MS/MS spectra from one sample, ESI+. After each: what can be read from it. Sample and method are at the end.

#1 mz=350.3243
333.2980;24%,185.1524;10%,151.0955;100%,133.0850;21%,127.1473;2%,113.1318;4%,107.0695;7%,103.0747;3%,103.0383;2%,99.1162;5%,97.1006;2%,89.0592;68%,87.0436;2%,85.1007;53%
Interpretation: [M+NH4]+ of C19H40O4; a weak lead is 2-[2-(2-tridecoxyethoxy)ethoxy]ethanol, CCCCCCCCCCCCCOCCOCCOCCO or something close to it. RT 643 s.
Candidates for C19H40O4 [M+NH4]+, with the chance of each: 0.57 2-[2-(2-tridecoxyethoxy)ethoxy]ethanol, CCCCCCCCCCCCCOCCOCCOCCO; 0.43 none of these
Peak formulas, by exact mass: 85.1007: C6H13+; 99.1162: C7H15+; 107.0695: C4H11O3+; 151.0955: C6H15O4+; 185.1524: C11H21O2+; 333.2980: C19H41O4+ (loss of NH3)

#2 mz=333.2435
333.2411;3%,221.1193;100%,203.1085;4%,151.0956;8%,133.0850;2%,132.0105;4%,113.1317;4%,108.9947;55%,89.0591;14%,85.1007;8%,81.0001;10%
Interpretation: Formula candidates: C18H37O3S+ (score 0.90, explains 85%). Top candidate: [M+H]+ of C18H36O3S. Assuming C18H37O3S+: fragment formulas: 221.1193 C10H21O3S+, 203.1085 C10H19O2S+, 113.1317 C8H17+, 108.9947 C2H5O3S+, 85.1007 C6H13+, 81.0001 CH5O2S+. RT 647 s.

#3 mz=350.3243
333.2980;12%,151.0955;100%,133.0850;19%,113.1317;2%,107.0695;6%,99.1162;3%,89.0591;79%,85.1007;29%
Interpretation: [M+NH4]+ of C19H40O4; a weak lead is 2-[2-(2-tridecoxyethoxy)ethoxy]ethanol, CCCCCCCCCCCCCOCCOCCOCCO or something close to it. RT 648 s.
Candidates for C19H40O4 [M+NH4]+, with the chance of each: 0.57 2-[2-(2-tridecoxyethoxy)ethoxy]ethanol, CCCCCCCCCCCCCOCCOCCOCCO; 0.43 none of these
Peak formulas, by exact mass: 85.1007: C6H13+; 107.0695: C4H11O3+; 151.0955: C6H15O4+; 333.2980: C19H41O4+ (loss of NH3)

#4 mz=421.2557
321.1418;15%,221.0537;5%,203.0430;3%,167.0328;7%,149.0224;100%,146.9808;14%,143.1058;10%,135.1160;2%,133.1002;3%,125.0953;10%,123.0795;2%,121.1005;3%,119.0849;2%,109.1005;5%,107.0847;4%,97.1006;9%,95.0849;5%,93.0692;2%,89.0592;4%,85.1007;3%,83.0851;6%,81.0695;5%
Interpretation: Ion C24H37O6+, likely [M+H]+ of C24H36O6; structure open. RT 649 s.
Peak formulas, by exact mass: 81.0695: C6H9+; 83.0851: C6H11+; 95.0849: C7H11+; 97.1006: C7H13+; 109.1005: C8H13+; 125.0953: C8H13O+; 143.1058: C8H15O2+; 149.0224: C8H5O3+; 167.0328: C8H7O4+

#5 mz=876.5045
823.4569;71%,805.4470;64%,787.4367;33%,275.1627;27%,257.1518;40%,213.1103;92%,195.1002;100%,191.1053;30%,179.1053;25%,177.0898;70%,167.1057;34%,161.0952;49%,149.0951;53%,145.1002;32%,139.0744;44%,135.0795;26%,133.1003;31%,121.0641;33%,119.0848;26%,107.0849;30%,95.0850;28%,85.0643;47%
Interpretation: [M+NH4]+ of C47H70O14; a weak lead is CC1=CC(C)CC2(C)CCC(O2)C23CCC(C)(CC(O2)C2OC(C)(CC2=O)C2OC4(CCCC(O4)C(C)C(=O)OC4CC(C5(O)OCCC(C)C5O)OC4C=C1)CCC2O)O3 or something close to it. RT 649 s.
Peak formulas, by exact mass: 85.0643: C5H9O+; 95.0850: C7H11+; 107.0849: C8H11+; 119.0848: C9H11+; 121.0641: C8H9O+; 133.1003: C10H13+; 135.0795: C9H11O+; 139.0744: C8H11O2+; 145.1002: C11H13+; 149.0951: C10H13O+; 161.0952: C11H13O+; 167.1057: C10H15O2+; 177.0898: C11H13O2+; 179.1053: C11H15O2+; 191.1053: C12H15O2+; 195.1002: C11H15O3+; 213.1103: C11H17O4+; 257.1518: C17H21O2+; 275.1627: C17H23O3+; 787.4367: C47H63O10+ (loss of H11NO4); 805.4470: C47H65O11+ (loss of H9NO3); 823.4569: C47H67O12+ (loss of 2 H2O + NH3)

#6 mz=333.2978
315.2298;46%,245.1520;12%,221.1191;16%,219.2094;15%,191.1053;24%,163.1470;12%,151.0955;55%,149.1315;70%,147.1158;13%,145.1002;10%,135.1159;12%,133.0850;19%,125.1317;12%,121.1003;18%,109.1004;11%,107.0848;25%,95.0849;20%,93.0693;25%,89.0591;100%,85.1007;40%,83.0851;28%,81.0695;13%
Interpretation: Tentative composition C19H41O4+. RT 650 s.
Candidates for C19H40O4 [M+H]+, with the chance of each: 0.29 2-[2-(2-tridecoxyethoxy)ethoxy]ethanol, CCCCCCCCCCCCCOCCOCCOCCO; 0.06 1-[2-(2-hydroxyethoxy)ethoxy]-13-methyltetradecan-2-ol, CC(C)CCCCCCCCCCC(O)COCCOCCO; 0.03 2-[2-(2-tridecan-5-yloxyethoxy)ethoxy]ethanol, CCCCCCCCC(CCCC)OCCOCCOCCO; 0.62 none of these
Peak formulas, by exact mass: 81.0695: C6H9+; 83.0851: C6H11+; 85.1007: C6H13+; 93.0693: C7H9+; 95.0849: C7H11+; 107.0848: C8H11+; 109.1004: C8H13+; 121.1003: C9H13+; 125.1317: C9H17+; 135.1159: C10H15+; 147.1158: C11H15+; 149.1315: C11H17+; 151.0955: C6H15O4+; 163.1470: C12H19+; 219.2094: C16H27+

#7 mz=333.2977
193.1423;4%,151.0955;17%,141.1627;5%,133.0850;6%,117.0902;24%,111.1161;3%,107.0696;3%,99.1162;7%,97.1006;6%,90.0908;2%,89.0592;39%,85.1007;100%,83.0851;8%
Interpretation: [M+H]+ of C19H40O4; a weak lead is 2-[2-(2-tridecoxyethoxy)ethoxy]ethanol, CCCCCCCCCCCCCOCCOCCOCCO or something close to it. Likely class: Organooxygen compounds. RT 658 s.
Candidates for C19H40O4 [M+H]+, with the chance of each: 0.26 1-[1-(1-decoxypropan-2-yloxy)propan-2-yloxy]propan-2-ol, CCCCCCCCCCOCC(C)OCC(C)OCC(C)O; 0.11 2-[2-(2-tridecoxyethoxy)ethoxy]ethanol, CCCCCCCCCCCCCOCCOCCOCCO; 0.03 CC(CO)OCC(C)OCC(C)OC(C)(C)C(C)CC(C)(C)C; 0.60 none of these
Peak formulas, by exact mass: 83.0851: C6H11+; 85.1007: C6H13+; 97.1006: C7H13+; 99.1162: C7H15+; 117.0902: C6H13O2+; 141.1627: C10H21+; 151.0955: C6H15O4+

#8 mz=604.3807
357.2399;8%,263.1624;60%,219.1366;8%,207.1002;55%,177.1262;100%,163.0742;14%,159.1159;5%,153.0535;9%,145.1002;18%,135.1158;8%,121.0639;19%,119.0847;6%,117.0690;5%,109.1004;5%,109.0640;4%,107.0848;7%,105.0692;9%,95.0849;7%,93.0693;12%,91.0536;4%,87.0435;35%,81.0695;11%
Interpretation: [M+NH4]+ of C34H50O8; probably Cc1cc(CCC(=O)OCCOCCOCCOC(=O)CCc2cc(C)c(O)c(C(C)(C)C)c2)cc(C(C)(C)C)c1O or a near isomer. Likely class: Benzene and substituted derivatives. RT 661 s.
Candidates for C34H50O8 [M+NH4]+, with the chance of each: 0.46 Cc1cc(CCC(=O)OCCOCCOCCOC(=O)CCc2cc(C)c(O)c(C(C)(C)C)c2)cc(C(C)(C)C)c1O; 0.05 CCCCc1cc(CCC(=O)OCCOCCOCCOC(=O)CCc2cc(C)c(O)c(CCCC)c2)cc(C)c1O; 0.49 none of these
Peak formulas, by exact mass: 81.0695: C6H9+; 87.0435: C4H7O2+; 93.0693: C7H9+; 95.0849: C7H11+; 105.0692: C8H9+; 107.0848: C8H11+; 109.0640: C7H9O+; 109.1004: C8H13+; 117.0690: C9H9+; 119.0847: C9H11+; 121.0639: C8H9O+; 135.1158: C10H15+; 145.1002: C11H13+; 153.0535: C8H9O3+; 159.1159: C12H15+; 163.0742: C10H11O2+; 177.1262: C12H17O+; 207.1002: C12H15O3+; 219.1366: C14H19O2+; 263.1624: C16H23O3+; 357.2399: C23H33O3+

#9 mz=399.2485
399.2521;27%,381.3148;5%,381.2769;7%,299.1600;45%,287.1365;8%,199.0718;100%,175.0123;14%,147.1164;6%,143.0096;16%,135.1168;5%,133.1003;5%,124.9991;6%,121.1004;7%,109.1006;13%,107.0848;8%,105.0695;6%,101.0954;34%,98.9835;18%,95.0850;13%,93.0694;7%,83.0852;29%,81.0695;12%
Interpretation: Likely Tri(butoxyethyl)phosphate, CCCCOCCOP(=O)(OCCOCCCC)OCCOCCCC (C18H39O7P, [M+H]+). Likely class: Organic phosphoric acids and derivatives. RT 662 s.
Candidates for C18H39O7P [M+H]+, with the chance of each: 0.89 Tri(butoxyethyl)phosphate, CCCCOCCOP(=O)(OCCOCCCC)OCCOCCCC; 0.11 none of these
Peak formulas, by exact mass: 81.0695: C6H9+; 83.0852: C6H11+; 93.0694: C7H9+; 95.0850: C7H11+; 98.9835: H4O4P+; 101.0954: C6H13O+ from *CCOCCCC; 105.0695: C8H9+; 107.0848: C8H11+; 109.1006: C8H13+; 121.1004: C9H13+; 124.9991: C2H6O4P+; 133.1003: C10H13+; 135.1168: C10H15+; 143.0096: C2H8O5P+; 147.1164: C11H15+; 199.0718: C6H16O5P+; 299.1600: C12H28O6P+ from *OP(=O)(OCCOCCCC)OCCOCCCC; 399.2521: C18H40O7P+ precursor

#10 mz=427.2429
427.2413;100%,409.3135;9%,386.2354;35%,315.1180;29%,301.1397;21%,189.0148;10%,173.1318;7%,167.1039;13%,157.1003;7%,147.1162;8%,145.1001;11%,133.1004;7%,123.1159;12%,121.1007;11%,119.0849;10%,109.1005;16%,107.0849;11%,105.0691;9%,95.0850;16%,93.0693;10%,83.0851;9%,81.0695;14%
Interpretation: Tentative composition C24H36NaO5+. A better scan would help confirm this. RT 663 s.
Peak formulas, by exact mass: 81.0695: C6H9+; 83.0851: C6H11+; 93.0693: C7H9+; 95.0850: C7H11+; 105.0691: C8H9+; 107.0849: C8H11+; 109.1005: C8H13+; 119.0849: C9H11+; 121.1007: C9H13+; 123.1159: C9H15+; 133.1004: C10H13+; 145.1001: C11H13+; 147.1162: C11H15+; 157.1003: C12H13+; 167.1039: C8H16NaO2+; 173.1318: C13H17+; 189.0148: C8H6NaO4+; 301.1397: C16H22NaO4+; 315.1180: C16H20NaO5+; 427.2413: C24H36NaO5+ precursor

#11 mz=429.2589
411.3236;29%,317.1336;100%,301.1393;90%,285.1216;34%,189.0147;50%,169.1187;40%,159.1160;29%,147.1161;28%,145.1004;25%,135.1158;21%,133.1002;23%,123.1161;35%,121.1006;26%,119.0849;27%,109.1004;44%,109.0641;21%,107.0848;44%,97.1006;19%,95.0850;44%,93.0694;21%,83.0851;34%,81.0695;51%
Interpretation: Small ions: 159.1160 C12H15+, 147.1161 C11H15+, 145.1004 C11H13+, 135.1158 C10H15+, 133.1002 C10H13+, 123.1161 C9H15+, 121.1006 C9H13+, 119.0849 C9H11+, 109.1004 C8H13+, 109.0641 C7H9O+, 107.0848 C8H11+, 97.1006 C7H13+, 95.0850 C7H11+, 93.0694 C7H9+, 83.0851 C6H11+, 81.0695 C6H9+. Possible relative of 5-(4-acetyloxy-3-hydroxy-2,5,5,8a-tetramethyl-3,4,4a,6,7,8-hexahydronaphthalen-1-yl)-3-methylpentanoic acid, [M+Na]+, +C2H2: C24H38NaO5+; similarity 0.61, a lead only. RT 668 s.

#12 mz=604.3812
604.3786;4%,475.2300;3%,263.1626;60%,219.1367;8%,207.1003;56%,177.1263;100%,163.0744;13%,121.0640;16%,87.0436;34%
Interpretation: Likely Cc1cc(CCC(=O)OCCOCCOCCOC(=O)CCc2cc(C)c(O)c(C(C)(C)C)c2)cc(C(C)(C)C)c1O (C34H50O8, [M+NH4]+). Likely class: Benzene and substituted derivatives. RT 668 s.
Candidates for C34H50O8 [M+NH4]+, with the chance of each: 0.85 Cc1cc(CCC(=O)OCCOCCOCCOC(=O)CCc2cc(C)c(O)c(C(C)(C)C)c2)cc(C(C)(C)C)c1O; 0.15 none of these
Peak formulas, by exact mass: 87.0436: C4H7O2+; 121.0640: C8H9O+; 163.0744: C10H11O2+; 177.1263: C12H17O+ from *Cc1cc(C)c(O)c(C(C)(C)C)c1; 207.1003: C12H15O3+; 219.1367: C14H19O2+ from *C(=O)CCc1cc(C)c(O)c(C(C)(C)C)c1; 263.1626: C16H23O3+ from *CCOC(=O)CCc1cc(C)c(O)c(C(C)(C)C)c1; 604.3786: C34H54NO8+ precursor

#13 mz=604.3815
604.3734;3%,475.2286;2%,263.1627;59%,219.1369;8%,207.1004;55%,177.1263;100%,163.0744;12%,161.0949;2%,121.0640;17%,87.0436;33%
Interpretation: Likely Cc1cc(CCC(=O)OCCOCCOCCOC(=O)CCc2cc(C)c(O)c(C(C)(C)C)c2)cc(C(C)(C)C)c1O (C34H50O8, [M+NH4]+). RT 674 s.
Candidates for C34H50O8 [M+NH4]+, with the chance of each: 0.85 Cc1cc(CCC(=O)OCCOCCOCCOC(=O)CCc2cc(C)c(O)c(C(C)(C)C)c2)cc(C(C)(C)C)c1O; 0.15 none of these
Peak formulas, by exact mass: 87.0436: C4H7O2+; 121.0640: C8H9O+; 163.0744: C10H11O2+; 177.1263: C12H17O+ from *Cc1cc(C)c(O)c(C(C)(C)C)c1; 207.1004: C12H15O3+; 219.1369: C14H19O2+ from *C(=O)CCc1cc(C)c(O)c(C(C)(C)C)c1; 263.1627: C16H23O3+ from *CCOC(=O)CCc1cc(C)c(O)c(C(C)(C)C)c1; 604.3734: C34H54NO8+ precursor

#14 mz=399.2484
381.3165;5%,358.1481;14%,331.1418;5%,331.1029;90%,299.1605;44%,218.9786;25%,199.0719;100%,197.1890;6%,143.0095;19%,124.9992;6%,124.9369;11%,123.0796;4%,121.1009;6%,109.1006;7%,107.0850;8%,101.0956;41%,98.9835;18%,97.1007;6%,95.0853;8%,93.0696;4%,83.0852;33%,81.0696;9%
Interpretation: Likely Tri(butoxyethyl)phosphate, CCCCOCCOP(=O)(OCCOCCCC)OCCOCCCC (C18H39O7P, [M+H]+). Likely class: Organic phosphoric acids and derivatives. RT 676 s.
Candidates for C18H39O7P [M+H]+, with the chance of each: 0.72 Tri(butoxyethyl)phosphate, CCCCOCCOP(=O)(OCCOCCCC)OCCOCCCC; 0.05 tris[2-(2-methylpropoxy)ethyl] phosphate, CC(C)COCCOP(=O)(OCCOCC(C)C)OCCOCC(C)C; 0.04 tris(2-butan-2-yloxyethyl) phosphate, CCC(C)OCCOP(=O)(OCCOC(C)CC)OCCOC(C)CC; 0.19 none of these
Peak formulas, by exact mass: 81.0696: C6H9+; 83.0852: C6H11+; 93.0696: C7H9+; 95.0853: C7H11+; 97.1007: C7H13+; 98.9835: H4O4P+; 101.0956: C6H13O+ from *CCOCCCC; 107.0850: C8H11+; 109.1006: C8H13+; 121.1009: C9H13+; 124.9992: C2H6O4P+; 143.0095: C2H8O5P+; 197.1890: C13H25O+; 199.0719: C6H16O5P+; 299.1605: C12H28O6P+ from *OP(=O)(OCCOCCCC)OCCOCCCC

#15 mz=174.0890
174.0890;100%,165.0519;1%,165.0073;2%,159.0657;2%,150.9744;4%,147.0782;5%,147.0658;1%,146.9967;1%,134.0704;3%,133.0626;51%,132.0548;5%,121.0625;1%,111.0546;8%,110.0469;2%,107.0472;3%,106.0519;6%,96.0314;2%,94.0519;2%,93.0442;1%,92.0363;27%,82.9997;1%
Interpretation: Small ions: 134.0704 C7H8N3+, 132.0548 C7H6N3+. RT 679 s.

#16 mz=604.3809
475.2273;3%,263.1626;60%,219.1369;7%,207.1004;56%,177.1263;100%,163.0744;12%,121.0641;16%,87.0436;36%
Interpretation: Likely Cc1cc(CCC(=O)OCCOCCOCCOC(=O)CCc2cc(C)c(O)c(C(C)(C)C)c2)cc(C(C)(C)C)c1O (C34H50O8, [M+NH4]+). RT 680 s.
Candidates for C34H50O8 [M+NH4]+, with the chance of each: 0.85 Cc1cc(CCC(=O)OCCOCCOCCOC(=O)CCc2cc(C)c(O)c(C(C)(C)C)c2)cc(C(C)(C)C)c1O; 0.15 none of these
Peak formulas, by exact mass: 87.0436: C4H7O2+; 121.0641: C8H9O+; 163.0744: C10H11O2+; 177.1263: C12H17O+ from *Cc1cc(C)c(O)c(C(C)(C)C)c1; 207.1004: C12H15O3+; 219.1369: C14H19O2+ from *C(=O)CCc1cc(C)c(O)c(C(C)(C)C)c1; 263.1626: C16H23O3+ from *CCOC(=O)CCc1cc(C)c(O)c(C(C)(C)C)c1

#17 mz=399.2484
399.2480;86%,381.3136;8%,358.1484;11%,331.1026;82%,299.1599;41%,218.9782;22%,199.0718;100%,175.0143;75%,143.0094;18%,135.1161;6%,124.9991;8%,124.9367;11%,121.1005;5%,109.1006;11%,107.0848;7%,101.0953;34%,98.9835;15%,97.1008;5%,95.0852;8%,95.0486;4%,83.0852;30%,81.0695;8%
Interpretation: Likely Tri(butoxyethyl)phosphate, CCCCOCCOP(=O)(OCCOCCCC)OCCOCCCC (C18H39O7P, [M+H]+). Likely class: Organic phosphoric acids and derivatives. RT 683 s.
Candidates for C18H39O7P [M+H]+, with the chance of each: 0.72 Tri(butoxyethyl)phosphate, CCCCOCCOP(=O)(OCCOCCCC)OCCOCCCC; 0.05 tris[2-(2-methylpropoxy)ethyl] phosphate, CC(C)COCCOP(=O)(OCCOCC(C)C)OCCOCC(C)C; 0.04 tris(2-butan-2-yloxyethyl) phosphate, CCC(C)OCCOP(=O)(OCCOC(C)CC)OCCOC(C)CC; 0.19 none of these
Peak formulas, by exact mass: 81.0695: C6H9+; 83.0852: C6H11+; 95.0486: C6H7O+; 95.0852: C7H11+; 97.1008: C7H13+; 98.9835: H4O4P+; 101.0953: C6H13O+ from *CCOCCCC; 107.0848: C8H11+; 109.1006: C8H13+; 121.1005: C9H13+; 124.9991: C2H6O4P+; 135.1161: C10H15+; 143.0094: C2H8O5P+; 175.0143: C6H8O4P+; 199.0718: C6H16O5P+; 299.1599: C12H28O6P+ from *OP(=O)(OCCOCCCC)OCCOCCCC; 399.2480: C18H40O7P+ precursor

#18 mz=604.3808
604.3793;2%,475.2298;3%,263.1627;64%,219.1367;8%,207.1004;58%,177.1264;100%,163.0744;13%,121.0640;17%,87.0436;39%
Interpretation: Likely Cc1cc(CCC(=O)OCCOCCOCCOC(=O)CCc2cc(C)c(O)c(C(C)(C)C)c2)cc(C(C)(C)C)c1O (C34H50O8, [M+NH4]+). RT 687 s.
Candidates for C34H50O8 [M+NH4]+, with the chance of each: 0.85 Cc1cc(CCC(=O)OCCOCCOCCOC(=O)CCc2cc(C)c(O)c(C(C)(C)C)c2)cc(C(C)(C)C)c1O; 0.15 none of these
Peak formulas, by exact mass: 87.0436: C4H7O2+; 121.0640: C8H9O+; 163.0744: C10H11O2+; 177.1264: C12H17O+ from *Cc1cc(C)c(O)c(C(C)(C)C)c1; 207.1004: C12H15O3+; 219.1367: C14H19O2+ from *C(=O)CCc1cc(C)c(O)c(C(C)(C)C)c1; 263.1627: C16H23O3+ from *CCOC(=O)CCc1cc(C)c(O)c(C(C)(C)C)c1; 604.3793: C34H54NO8+ precursor

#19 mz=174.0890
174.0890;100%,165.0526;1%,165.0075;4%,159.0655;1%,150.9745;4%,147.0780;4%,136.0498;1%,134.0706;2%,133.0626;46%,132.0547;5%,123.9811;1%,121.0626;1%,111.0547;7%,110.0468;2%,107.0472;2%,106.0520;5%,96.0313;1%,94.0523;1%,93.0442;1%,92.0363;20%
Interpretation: Small ions: 132.0547 C7H6N3+. RT 689 s.

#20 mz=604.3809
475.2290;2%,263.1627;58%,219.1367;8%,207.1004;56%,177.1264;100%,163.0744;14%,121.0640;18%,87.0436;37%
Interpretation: Likely Cc1cc(CCC(=O)OCCOCCOCCOC(=O)CCc2cc(C)c(O)c(C(C)(C)C)c2)cc(C(C)(C)C)c1O (C34H50O8, [M+NH4]+). Likely class: Benzene and substituted derivatives. RT 694 s.
Candidates for C34H50O8 [M+NH4]+, with the chance of each: 0.85 Cc1cc(CCC(=O)OCCOCCOCCOC(=O)CCc2cc(C)c(O)c(C(C)(C)C)c2)cc(C(C)(C)C)c1O; 0.15 none of these
Peak formulas, by exact mass: 87.0436: C4H7O2+; 121.0640: C8H9O+; 163.0744: C10H11O2+; 177.1264: C12H17O+ from *Cc1cc(C)c(O)c(C(C)(C)C)c1; 207.1004: C12H15O3+; 219.1367: C14H19O2+ from *C(=O)CCc1cc(C)c(O)c(C(C)(C)C)c1; 263.1627: C16H23O3+ from *CCOC(=O)CCc1cc(C)c(O)c(C(C)(C)C)c1

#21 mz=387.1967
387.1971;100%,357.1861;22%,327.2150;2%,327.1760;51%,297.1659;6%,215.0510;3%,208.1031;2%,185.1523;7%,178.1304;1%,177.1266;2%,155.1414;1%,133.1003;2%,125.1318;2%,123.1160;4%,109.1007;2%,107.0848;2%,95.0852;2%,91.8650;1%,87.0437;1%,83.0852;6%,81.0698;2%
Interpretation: Tentative composition C17H32NaO8+. RT 696 s.
Peak formulas, by exact mass: 83.0852: C6H11+; 95.0852: C7H11+; 123.1160: C9H15+; 185.1523: C11H21O2+; 215.0510: C7H12NaO6+; 297.1659: C14H26NaO5+ (loss of C3H6O3); 327.1760: C15H28NaO6+ (loss of C2H4O2); 357.1861: C16H30NaO7+ (loss of CH2O); 387.1971: C17H32NaO8+ precursor

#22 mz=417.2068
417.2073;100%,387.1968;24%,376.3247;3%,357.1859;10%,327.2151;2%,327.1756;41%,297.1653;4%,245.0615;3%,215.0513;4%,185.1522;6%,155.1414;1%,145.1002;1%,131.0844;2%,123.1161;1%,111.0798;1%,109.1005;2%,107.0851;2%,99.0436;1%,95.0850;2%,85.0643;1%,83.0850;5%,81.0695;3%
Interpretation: Neutral losses: CH2O to 387.1968, C2H4O2 to 357.1859. Small ions: 107.0851 C8H11+, 83.0850 C6H11+, 81.0695 C6H9+. Formula candidates: C24H33O4S+ (score 0.40, explains 90%). RT 697 s.

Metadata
Source given for the study: environmental samples
Mass spectrometer: Q Exactive
Material: sea spray aerosol
Time: time point A
Setting: BEAST 2018 mesocosm experiment
Bloom: 2
Data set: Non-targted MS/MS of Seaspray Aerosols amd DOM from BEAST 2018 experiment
